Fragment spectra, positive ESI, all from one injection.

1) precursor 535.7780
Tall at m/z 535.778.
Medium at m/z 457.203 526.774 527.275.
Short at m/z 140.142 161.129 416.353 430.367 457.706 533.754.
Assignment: Fragments with one fitting formula: 140.142 C9H18N+. No confident formula. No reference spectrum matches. Retention 3.6 min.

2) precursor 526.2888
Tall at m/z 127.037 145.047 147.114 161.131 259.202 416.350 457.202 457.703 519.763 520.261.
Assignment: Fragments with one fitting formula: 161.131 C12H17+. No confident formula. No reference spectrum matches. Retention 3.7 min.

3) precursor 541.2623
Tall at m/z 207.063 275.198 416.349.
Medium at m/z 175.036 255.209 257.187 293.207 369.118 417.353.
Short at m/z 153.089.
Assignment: C27H41O11+; most likely C27H40O11 as [M+H]+. No structure assigned. A better scan would help confirm this. (p = 0.73). Retention 3.7 min.
Peaks:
  153.089 C9H13O2+
  175.036 C10H7O3+
  207.063 C11H11O4+
  255.209 C19H27+
  257.187 C18H25O+
  275.198 C18H27O2+
  293.207 C18H29O3+

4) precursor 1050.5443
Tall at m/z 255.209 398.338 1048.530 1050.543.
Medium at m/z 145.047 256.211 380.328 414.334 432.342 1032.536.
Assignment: Composition C50H84NO22+; not identified further. Likely class: Steroids and steroid derivatives. (p = 0.97). Retention 3.7 min.
Peaks:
  255.209 C19H27+
  380.328 C27H42N+
  398.338 C27H44NO+
  414.334 C27H44NO2+
  432.342 C27H46NO3+
  1050.543 precursor

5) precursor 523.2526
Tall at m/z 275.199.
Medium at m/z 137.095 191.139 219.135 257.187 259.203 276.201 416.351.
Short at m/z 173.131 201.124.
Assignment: Ion formula probably C27H39O10+. (p = 0.65). Retention 3.8 min.
Structure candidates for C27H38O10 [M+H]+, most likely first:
  12% CC(C=CC1=C(C)C(=O)CCC1(C)C)=CC=CC(C)OC1OC(COC(=O)CC(=O)O)C(O)C(O)C1O (in silico)
  88% something else
Peaks:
  137.095 C9H13O+
  173.131 C13H17+
  201.124 C14H17O+
  219.135 C14H19O2+
  257.187 C18H25O+
  259.203 C18H27O+
  275.199 C18H27O2+

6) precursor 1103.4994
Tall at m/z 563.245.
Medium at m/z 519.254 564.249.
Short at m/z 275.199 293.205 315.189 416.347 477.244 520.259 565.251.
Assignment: Ion formula probably C54H80NaO22+. Some main peaks are unassigned, so the spectrum may be mixed. Retention 3.8 min.

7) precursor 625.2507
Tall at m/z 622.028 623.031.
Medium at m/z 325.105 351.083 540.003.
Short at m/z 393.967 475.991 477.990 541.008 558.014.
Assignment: Composition C36H37N2O8+; not identified further. Some main peaks are unassigned, so the spectrum may be mixed. Retention 4.3 min.

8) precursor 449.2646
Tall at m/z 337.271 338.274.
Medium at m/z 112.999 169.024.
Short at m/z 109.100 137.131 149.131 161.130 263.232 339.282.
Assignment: [M+H]+ of C22H41O7P; a weak lead is CCCCCC=CCC=CCCCCCCCC(=O)OCC(O)COP(=O)(O)OC or something close to it. Likely class: Glycerophospholipids. (p = 0.59). Retention 6.1 min.
Structure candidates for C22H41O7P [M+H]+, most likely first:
  59% CCCCCC=CCC=CCCCCCCCC(=O)OCC(O)COP(=O)(O)OC
  4% CCCCCC=CCC=CCCCCCCCC(=O)OC(CO)COP(=O)(O)OC (in silico)
  37% something else
Peaks:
  109.100 C8H13+
  112.999 CH6O4P+
  137.131 C10H17+
  149.131 C11H17+
  161.130 C12H17+
  169.024 C4H10O5P+
  337.271 C21H37O3+

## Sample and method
Source: Solanum lycopersicum
MS platform: maXis
Material: petiole
Method: maXis QTOF, C18, positive mode
Dataset: 3D Nightshade MaXis
